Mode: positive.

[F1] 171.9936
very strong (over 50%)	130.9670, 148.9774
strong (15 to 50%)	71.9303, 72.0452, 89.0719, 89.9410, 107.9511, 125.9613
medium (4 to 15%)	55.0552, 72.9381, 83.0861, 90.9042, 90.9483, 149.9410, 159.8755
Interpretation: Reads as inorganic or metal-containing ion. It comes off at 249 s.

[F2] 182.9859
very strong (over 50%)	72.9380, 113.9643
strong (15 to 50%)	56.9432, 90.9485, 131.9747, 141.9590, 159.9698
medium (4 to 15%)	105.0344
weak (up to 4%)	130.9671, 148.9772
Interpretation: Reads as inorganic or metal-containing ion. It comes off at 250 s.

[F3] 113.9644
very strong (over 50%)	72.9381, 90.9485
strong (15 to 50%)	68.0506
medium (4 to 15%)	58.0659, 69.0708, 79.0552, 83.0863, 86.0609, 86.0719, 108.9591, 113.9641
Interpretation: Likely iron adduct ion: FeC2H4NO+. It comes off at 250 s.

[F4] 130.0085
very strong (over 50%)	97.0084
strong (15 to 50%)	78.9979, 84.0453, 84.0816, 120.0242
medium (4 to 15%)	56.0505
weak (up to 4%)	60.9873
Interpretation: Likely aluminium adduct ion: AlC3H5NO3+. It comes off at 250 s.

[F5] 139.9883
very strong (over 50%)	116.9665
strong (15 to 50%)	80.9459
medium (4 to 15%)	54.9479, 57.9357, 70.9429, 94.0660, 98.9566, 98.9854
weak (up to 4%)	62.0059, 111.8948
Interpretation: Reads as inorganic or metal-containing ion. It comes off at 251 s.

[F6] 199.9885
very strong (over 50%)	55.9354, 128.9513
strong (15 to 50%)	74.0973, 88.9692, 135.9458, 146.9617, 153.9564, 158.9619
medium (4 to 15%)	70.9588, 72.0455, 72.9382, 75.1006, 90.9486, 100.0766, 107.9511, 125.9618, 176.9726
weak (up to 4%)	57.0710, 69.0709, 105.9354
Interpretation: Reads as inorganic or metal-containing ion. It comes off at 251 s.

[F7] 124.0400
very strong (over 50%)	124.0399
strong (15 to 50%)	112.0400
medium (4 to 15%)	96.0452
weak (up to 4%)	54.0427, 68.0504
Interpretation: Likely formula C6H5NO2 ([M+H]+, ion C6H6NO2+). Likely class: Pyridines and derivatives. It comes off at 251 s.
Peaks: 68.0504: C4H6N+; 96.0452: C5H6NO+; 124.0399: C6H6NO2+ precursor

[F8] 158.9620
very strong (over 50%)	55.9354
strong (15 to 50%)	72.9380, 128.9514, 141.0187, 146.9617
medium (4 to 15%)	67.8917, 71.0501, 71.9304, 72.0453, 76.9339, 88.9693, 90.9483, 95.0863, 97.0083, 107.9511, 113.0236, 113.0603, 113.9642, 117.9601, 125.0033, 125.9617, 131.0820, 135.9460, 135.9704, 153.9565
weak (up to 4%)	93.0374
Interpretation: Likely iron adduct ion: FeC3H5NO3+. It comes off at 252 s.

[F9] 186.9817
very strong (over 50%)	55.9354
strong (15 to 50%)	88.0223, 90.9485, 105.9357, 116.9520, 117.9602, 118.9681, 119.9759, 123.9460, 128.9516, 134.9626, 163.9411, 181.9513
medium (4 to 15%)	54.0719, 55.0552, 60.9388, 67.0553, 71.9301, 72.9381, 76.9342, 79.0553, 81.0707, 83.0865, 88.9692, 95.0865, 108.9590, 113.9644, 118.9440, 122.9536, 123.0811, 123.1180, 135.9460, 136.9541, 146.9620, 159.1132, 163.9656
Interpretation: Reads as inorganic or metal-containing ion. It comes off at 253 s.

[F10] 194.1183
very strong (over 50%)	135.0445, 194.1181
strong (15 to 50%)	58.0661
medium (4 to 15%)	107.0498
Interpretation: [M]+ of C11H16NO2; best candidate, uncertain: (4-carboxyphenyl)methyl-trimethylazanium, C[N+](C)(C)Cc1ccc(C(=O)O)cc1. It comes off at 253 s.
Ranked candidates for C11H16NO2 [M]+: 58% (4-carboxyphenyl)methyl-trimethylazanium, C[N+](C)(C)Cc1ccc(C(=O)O)cc1; 6% (3-carboxyphenyl)methyl-trimethylazanium, C[N+](C)(C)Cc1cccc(C(=O)O)c1; 36% other
Peaks: 58.0661: C3H8N+; 107.0498: C7H7O+; 135.0445: C8H7O2+; 194.1181: C11H16NO2+ precursor

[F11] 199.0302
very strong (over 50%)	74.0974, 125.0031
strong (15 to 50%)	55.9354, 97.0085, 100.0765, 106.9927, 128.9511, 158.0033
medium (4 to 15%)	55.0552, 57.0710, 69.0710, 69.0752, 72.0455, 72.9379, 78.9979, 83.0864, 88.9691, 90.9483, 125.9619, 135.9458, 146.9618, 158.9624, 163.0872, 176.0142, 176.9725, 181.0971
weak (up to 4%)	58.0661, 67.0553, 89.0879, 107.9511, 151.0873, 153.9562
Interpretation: Small ions: 72.0455 C3H6NO+, 57.0710 C4H9+. No formula scored well. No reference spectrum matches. It comes off at 254 s.

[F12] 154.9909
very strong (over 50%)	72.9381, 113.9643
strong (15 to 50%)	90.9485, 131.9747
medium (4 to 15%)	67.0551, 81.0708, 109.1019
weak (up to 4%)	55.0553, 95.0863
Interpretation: Reads as inorganic or metal-containing ion. It comes off at 254 s.

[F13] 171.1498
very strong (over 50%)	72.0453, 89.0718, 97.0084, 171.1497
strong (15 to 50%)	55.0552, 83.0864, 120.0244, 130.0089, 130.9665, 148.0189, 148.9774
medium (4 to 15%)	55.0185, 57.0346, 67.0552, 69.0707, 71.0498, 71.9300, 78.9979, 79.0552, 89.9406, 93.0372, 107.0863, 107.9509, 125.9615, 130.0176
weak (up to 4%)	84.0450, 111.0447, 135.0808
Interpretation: Likely formula C9H18N2O ([M+H]+, ion C9H19N2O+). It comes off at 254 s.
Ranked candidates for C9H18N2O [M+H]+: 37% 3-Cyclohexyl-1,1-dimethylurea, CN(C)C(=O)NC1CCCCC1; 63% other
Peaks: 55.0185: C3H3O+; 55.0552: C4H7+; 57.0346: C3H5O+; 67.0552: C5H7+; 69.0707: C5H9+; 71.0498: C4H7O+; 72.0453: C3H6NO+; 79.0552: C6H7+; 83.0864: C6H11+; 89.0718: C3H9N2O+; 107.0863: C8H11+; 171.1497: C9H19N2O+ precursor

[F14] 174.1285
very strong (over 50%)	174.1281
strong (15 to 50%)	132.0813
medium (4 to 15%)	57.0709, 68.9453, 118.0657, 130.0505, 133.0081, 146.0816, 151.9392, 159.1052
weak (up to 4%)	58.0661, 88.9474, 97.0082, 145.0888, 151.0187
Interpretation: Likely formula C12H15N ([M+H]+, ion C12H16N+). It comes off at 255 s.
Ranked candidates for C12H15N [M+H]+: 34% 2,2,4-Trimethyl-1,2-dihydroquinoline, CC1=CC(C)(C)Nc2ccccc21; 66% other
Peaks: 57.0709: C4H9+; 58.0661: C3H8N+; 118.0657: C8H8N+; 132.0813: C9H10N+; 145.0888: C10H11N+•; 159.1052: C11H13N+•; 174.1281: C12H16N+ precursor

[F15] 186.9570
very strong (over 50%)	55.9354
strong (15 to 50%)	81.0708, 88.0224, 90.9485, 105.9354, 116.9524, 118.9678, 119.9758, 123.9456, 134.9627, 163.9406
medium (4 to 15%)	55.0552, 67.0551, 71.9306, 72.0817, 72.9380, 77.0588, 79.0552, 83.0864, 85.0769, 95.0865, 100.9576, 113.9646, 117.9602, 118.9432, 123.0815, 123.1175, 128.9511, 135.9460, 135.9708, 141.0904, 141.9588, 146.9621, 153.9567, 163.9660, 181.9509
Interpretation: Reads as inorganic or metal-containing ion. It comes off at 255 s.

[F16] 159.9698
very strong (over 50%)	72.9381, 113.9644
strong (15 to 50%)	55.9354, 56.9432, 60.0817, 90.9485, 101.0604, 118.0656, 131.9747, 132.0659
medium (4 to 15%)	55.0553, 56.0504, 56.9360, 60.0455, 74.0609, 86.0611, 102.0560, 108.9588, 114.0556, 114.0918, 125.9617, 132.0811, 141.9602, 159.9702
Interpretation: Reads as inorganic or metal-containing ion. It comes off at 255 s.

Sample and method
Mass spectrometer: Q Exactive
Preparation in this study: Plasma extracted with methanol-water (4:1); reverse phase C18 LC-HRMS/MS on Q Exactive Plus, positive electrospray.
Method: C18 positive, Q Exactive Plus
Run type: pooled QC
Study: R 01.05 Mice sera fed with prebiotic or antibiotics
